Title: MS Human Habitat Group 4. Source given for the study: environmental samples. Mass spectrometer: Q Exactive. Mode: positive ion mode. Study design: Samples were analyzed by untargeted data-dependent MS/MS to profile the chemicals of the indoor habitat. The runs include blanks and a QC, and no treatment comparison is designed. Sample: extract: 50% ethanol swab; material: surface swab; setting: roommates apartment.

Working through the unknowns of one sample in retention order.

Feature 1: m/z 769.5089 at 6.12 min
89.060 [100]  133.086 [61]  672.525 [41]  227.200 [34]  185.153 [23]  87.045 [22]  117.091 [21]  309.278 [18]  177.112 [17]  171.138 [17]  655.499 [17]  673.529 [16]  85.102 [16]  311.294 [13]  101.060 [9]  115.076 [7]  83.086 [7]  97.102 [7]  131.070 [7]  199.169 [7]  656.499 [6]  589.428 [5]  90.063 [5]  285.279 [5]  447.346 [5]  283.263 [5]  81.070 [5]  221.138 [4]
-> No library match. No confident formula. By mass alone: 131.070 C6H11O3+, 117.091 C6H13O2+, 115.076 C6H11O2+, 101.060 C5H9O2+, 97.102 C7H13+, 89.060 C4H9O2+, 87.045 C4H7O2+, 85.102 C6H13+, 83.086 C6H11+. Commonly read as 89.060 (polyethylene glycol unit), though other structures fit.

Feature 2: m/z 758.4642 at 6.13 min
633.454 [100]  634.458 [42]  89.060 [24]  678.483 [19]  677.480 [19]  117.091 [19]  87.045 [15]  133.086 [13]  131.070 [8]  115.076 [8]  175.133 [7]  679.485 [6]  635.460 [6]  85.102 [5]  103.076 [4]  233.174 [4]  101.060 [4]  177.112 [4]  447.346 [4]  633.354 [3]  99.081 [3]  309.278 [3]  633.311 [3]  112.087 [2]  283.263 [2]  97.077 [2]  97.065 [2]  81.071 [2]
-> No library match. No confident formula. By mass alone: 131.070 C6H11O3+, 117.091 C6H13O2+, 115.076 C6H11O2+, 89.060 C4H9O2+, 87.045 C4H7O2+, 85.102 C6H13+. Commonly read as 89.060 (polyethylene glycol unit), though other structures fit.

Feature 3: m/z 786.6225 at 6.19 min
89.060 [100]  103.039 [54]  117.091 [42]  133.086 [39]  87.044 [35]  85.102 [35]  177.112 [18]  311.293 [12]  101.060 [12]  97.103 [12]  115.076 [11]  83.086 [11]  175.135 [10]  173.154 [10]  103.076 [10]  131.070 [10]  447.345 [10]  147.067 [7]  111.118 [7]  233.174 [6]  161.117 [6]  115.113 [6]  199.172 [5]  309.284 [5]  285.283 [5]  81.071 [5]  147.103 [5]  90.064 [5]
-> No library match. No confident formula. By mass alone: 161.117 C8H17O3+, 131.070 C6H11O3+, 117.091 C6H13O2+, 115.076 C6H11O2+, 103.076 C5H11O2+, 103.039 C4H7O3+, 101.060 C5H9O2+, 89.060 C4H9O2+, 87.044 C4H7O2+, 85.102 C6H13+, 83.086 C6H11+. Commonly read as 89.060 (polyethylene glycol unit), though other structures fit.

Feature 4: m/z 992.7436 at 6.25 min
89.060 [100][C4H9O2+]  133.086 [51]  87.045 [19][C4H7O2+]  177.112 [17][C8H17O4+]  85.102 [17][C6H13+]  117.091 [14][C6H13O2+]  97.102 [8][C7H13+]  83.086 [5][C6H11+]  131.070 [5][C6H11O3+]  111.117 [4][C8H15+]  447.345 [4]  90.063 [4]  134.089 [4]  175.096 [3]  221.138 [3]  341.341 [3]  992.747 [3][precursor]  161.117 [3]  107.070 [2]  99.117 [2]  385.368 [2]  125.132 [2]  113.132 [2]  115.075 [2]  135.101 [1]  283.174 [1]  178.116 [1]  297.314 [1]
-> [M+NH4]+ of C50H102O17; a weak lead is CCCCCCCCCCCCCCCCCCOCCOCCOCCOCCOCCOCCOCCOCCOCCOCCOCCOCCOCCOCCOCCOCCO or something close to it.
Possible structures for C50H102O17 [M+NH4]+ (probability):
CCCCCCCCCCCCCCCCCCOCCOCCOCCOCCOCCOCCOCCOCCOCCOCCOCCOCCOCCOCCOCCOCCO (0.53)
CC(C)CCCCCCCCCCCCCCCOCCOCCOCCOCCOCCOCCOCCOCCOCCOCCOCCOCCOCCOCCOCCOCCO (0.04)
none of these (0.43)

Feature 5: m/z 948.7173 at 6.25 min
89.060 [100][C4H9O2+]  133.086 [51]  87.045 [17][C4H7O2+]  177.112 [17][C8H17O4+]  85.102 [16][C6H13+]  117.091 [12][C6H13O2+]  97.102 [7][C7H13+]  131.070 [5][C6H11O3+]  83.086 [5][C6H11+]  90.063 [4]  447.347 [4][C28H47O4+]  111.117 [4]  948.719 [3][precursor]  134.089 [3]  341.341 [3]  175.096 [3]  161.117 [2]  107.071 [2]  99.117 [2]  221.138 [2]  385.366 [2]  125.132 [2]  297.316 [2]  448.349 [1]  283.175 [1]  178.115 [1]  115.075 [1]  309.278 [1]
-> Ion C48H102NO16+, likely [M+NH4]+ of C48H98O16; structure open.
Possible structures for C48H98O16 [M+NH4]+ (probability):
CCCCCCCCCCCCCCCCCCOCCOCCOCCOCCOCCOCCOCCOCCOCCOCCOCCOCCOCCOCCOCCO (0.48)
none of these (0.52)

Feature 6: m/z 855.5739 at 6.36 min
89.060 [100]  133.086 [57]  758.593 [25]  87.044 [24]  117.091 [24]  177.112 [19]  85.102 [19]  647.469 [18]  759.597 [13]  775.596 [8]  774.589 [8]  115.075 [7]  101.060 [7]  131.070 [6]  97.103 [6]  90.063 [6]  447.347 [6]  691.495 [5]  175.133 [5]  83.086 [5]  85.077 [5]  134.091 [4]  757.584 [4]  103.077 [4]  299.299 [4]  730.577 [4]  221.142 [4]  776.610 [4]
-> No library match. No confident formula. By mass alone: 131.070 C6H11O3+, 117.091 C6H13O2+, 115.075 C6H11O2+, 101.060 C5H9O2+, 89.060 C4H9O2+, 87.044 C4H7O2+, 85.102 C6H13+, 83.086 C6H11+. Commonly read as 89.060 (polyethylene glycol unit), though other structures fit.

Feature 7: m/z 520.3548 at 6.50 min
441.354 [100]  363.171 [60][C20H28O4P+]  307.108 [43]  397.328 [36]  89.060 [32]  419.234 [29][C24H36O4P+]  364.175 [25]  251.046 [24][C12H12O4P+]  442.358 [22]  117.091 [20]  85.102 [16][C6H13+]  133.086 [16]  420.236 [14]  475.297 [14][C28H44O4P+ (C2H7N lost)]  308.113 [12]  476.301 [9]  173.156 [8]  365.178 [8]  177.112 [8]  87.045 [8]  252.054 [6]  520.361 [6][precursor]  447.355 [5]  175.136 [4]  115.113 [4]  85.077 [4]  97.102 [4]  112.088 [4]
-> Tentative composition C30H51NO4P+.

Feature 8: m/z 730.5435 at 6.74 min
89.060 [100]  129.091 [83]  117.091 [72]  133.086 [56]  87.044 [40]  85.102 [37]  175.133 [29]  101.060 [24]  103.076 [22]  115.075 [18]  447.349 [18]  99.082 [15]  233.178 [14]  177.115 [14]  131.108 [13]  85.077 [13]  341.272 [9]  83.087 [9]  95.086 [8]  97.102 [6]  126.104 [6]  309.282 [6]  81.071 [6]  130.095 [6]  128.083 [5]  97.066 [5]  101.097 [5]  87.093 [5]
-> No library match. Ranked ion formulas (unconfirmed): C40H76NO10+, score 0.18. By mass alone: 129.091 C7H13O2+, 117.091 C6H13O2+, 115.075 C6H11O2+, 103.076 C5H11O2+, 101.060 C5H9O2+, 89.060 C4H9O2+, 87.044 C4H7O2+, 85.102 C6H13+. Commonly read as 89.060 (polyethylene glycol unit), though other structures fit.
